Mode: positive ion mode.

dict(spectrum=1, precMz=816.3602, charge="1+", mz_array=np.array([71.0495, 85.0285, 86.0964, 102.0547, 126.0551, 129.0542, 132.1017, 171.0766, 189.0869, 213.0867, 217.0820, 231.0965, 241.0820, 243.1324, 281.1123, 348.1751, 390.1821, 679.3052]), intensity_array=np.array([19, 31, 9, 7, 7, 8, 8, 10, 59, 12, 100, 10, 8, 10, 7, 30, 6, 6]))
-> Low-mass fragments fit 171.0766 C7H11N2O3+, 132.1017 C6H14NO2+, 126.0551 C6H8NO2+, 102.0547 C4H8NO2+, 86.0964 C5H12N+, 85.0285 C4H5O2+, 71.0495 C4H7O+. tR 120 s.

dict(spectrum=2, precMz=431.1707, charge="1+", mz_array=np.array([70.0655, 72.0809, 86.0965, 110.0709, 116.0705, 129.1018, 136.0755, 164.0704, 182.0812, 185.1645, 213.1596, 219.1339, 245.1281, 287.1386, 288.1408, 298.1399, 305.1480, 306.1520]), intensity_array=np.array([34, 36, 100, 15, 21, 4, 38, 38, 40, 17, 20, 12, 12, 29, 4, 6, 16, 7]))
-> Low-mass fragments fit 136.0755 C8H10NO+, 116.0705 C5H10NO2+, 110.0709 C5H8N3+, 86.0965 C5H12N+, 72.0809 C4H10N+, 70.0655 C4H8N+. tR 124 s.

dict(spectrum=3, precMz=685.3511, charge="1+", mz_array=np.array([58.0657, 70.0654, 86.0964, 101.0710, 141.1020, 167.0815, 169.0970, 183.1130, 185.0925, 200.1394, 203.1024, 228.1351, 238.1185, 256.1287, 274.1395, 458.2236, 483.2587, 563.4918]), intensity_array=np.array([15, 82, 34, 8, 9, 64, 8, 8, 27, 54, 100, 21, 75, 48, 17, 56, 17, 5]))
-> Low-mass fragments fit 169.0970 C8H13N2O2+, 167.0815 C8H11N2O2+, 141.1020 C7H13N2O+, 101.0710 C4H9N2O+, 86.0964 C5H12N+, 70.0654 C4H8N+, 58.0657 C3H8N+. tR 135 s.

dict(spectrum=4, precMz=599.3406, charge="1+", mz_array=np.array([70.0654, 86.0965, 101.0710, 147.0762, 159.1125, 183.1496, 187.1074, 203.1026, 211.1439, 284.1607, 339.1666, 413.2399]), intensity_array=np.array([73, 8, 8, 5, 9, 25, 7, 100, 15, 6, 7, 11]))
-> Ranked ion formulas (unconfirmed): C27H47N6O9+ (98% of fragment height). Low-mass fragments fit 147.0762 C5H11N2O3+, 101.0710 C4H9N2O+, 86.0965 C5H12N+, 70.0654 C4H8N+. tR 158 s.

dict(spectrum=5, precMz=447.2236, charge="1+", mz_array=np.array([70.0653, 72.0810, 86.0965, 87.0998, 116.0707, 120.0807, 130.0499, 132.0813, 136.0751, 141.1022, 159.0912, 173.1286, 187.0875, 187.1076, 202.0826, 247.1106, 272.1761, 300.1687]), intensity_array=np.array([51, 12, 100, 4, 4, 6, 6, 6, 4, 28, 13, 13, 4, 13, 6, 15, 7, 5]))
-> [M+H]+ of C22H30N4O6; a weak lead is CCC(C)C(N)C(=O)NC(Cc1c[nH]c2ccccc12)C(=O)NC(CCC(=O)O)C(=O)O or something close to it. Likely class: Polypeptides. tR 159 s.
Annotated peaks: 272.1761 C16H22N3O+; 202.0826 C7H12N3O4+; 187.1076 C8H15N2O3+; 187.0875 C11H11N2O+; 173.1286 C8H17N2O2+; 159.0912 C10H11N2+; 141.1022 C7H13N2O+; 136.0751 C8H10NO+; 132.0813 C9H10N+; 130.0499 C5H8NO3+; 120.0807 C8H10N+; 116.0707 C5H10NO2+; 86.0965 C5H12N+; 72.0810 C4H10N+; 70.0653 C4H8N+
Ranked candidates for C22H30N4O6 [M+H]+: CCC(C)C(N)C(=O)NC(Cc1c[nH]c2ccccc12)C(=O)NC(CCC(=O)O)C(=O)O 32%; CC(C)CC(N)C(=O)NC(Cc1c[nH]c2ccccc12)C(=O)NC(CCC(=O)O)C(=O)O 5%; something else 63%

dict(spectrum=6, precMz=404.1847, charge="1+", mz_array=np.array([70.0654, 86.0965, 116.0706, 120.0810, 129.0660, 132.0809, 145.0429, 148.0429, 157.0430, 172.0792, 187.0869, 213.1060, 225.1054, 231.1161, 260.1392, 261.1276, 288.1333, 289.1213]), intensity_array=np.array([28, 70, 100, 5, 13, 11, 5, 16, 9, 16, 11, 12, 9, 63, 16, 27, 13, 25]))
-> Likely formula C17H29N3O6S ([M+H]+, ion C17H30N3O6S+). Likely class: Carboxylic acids and derivatives. tR 164 s.
Annotated peaks: 289.1213 C12H21N2O4S+; 288.1333 C15H18N3O3+; 261.1276 C11H21N2O3S+; 260.1392 C14H18N3O2+; 231.1161 C10H19N2O2S+; 225.1054 C11H17N2OS+; 213.1060 C10H17N2OS+; 187.0869 C11H11N2O+; 172.0792 C8H14NOS+; 157.0430 C6H9N2OS+; 148.0429 C5H10NO2S+; 145.0429 C5H9N2OS+; 132.0809 C9H10N+; 129.0660 C5H9N2O2+; 120.0810 C8H10N+; 116.0706 C5H10NO2+; 86.0965 C5H12N+; 70.0654 C4H8N+

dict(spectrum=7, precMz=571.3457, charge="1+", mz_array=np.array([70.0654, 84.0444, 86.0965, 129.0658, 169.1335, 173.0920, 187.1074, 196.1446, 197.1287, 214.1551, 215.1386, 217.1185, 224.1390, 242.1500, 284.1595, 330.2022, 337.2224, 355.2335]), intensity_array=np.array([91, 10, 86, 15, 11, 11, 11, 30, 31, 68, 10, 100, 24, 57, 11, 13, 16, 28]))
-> Ranked ion formulas (unconfirmed): C26H47N6O8+ (100% of fragment height). Low-mass fragments fit 173.0920 C7H13N2O3+, 169.1335 C9H17N2O+, 129.0658 C5H9N2O2+, 86.0965 C5H12N+, 84.0444 C4H6NO+, 70.0654 C4H8N+. tR 164 s.

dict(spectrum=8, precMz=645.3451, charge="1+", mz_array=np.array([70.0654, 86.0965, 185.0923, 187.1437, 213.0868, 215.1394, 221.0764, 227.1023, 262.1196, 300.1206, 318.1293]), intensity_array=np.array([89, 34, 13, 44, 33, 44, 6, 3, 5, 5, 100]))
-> Low-mass fragments fit 86.0965 C5H12N+, 70.0654 C4H8N+. tR 165 s.

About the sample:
Organism or sample type: Mus musculus
Mass spectrometer: Q Exactive
Preparation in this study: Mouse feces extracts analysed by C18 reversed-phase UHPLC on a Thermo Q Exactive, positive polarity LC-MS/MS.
Run details: material: feces; medium: high-fat diet
Dataset: SEED - Fpr1
Tags: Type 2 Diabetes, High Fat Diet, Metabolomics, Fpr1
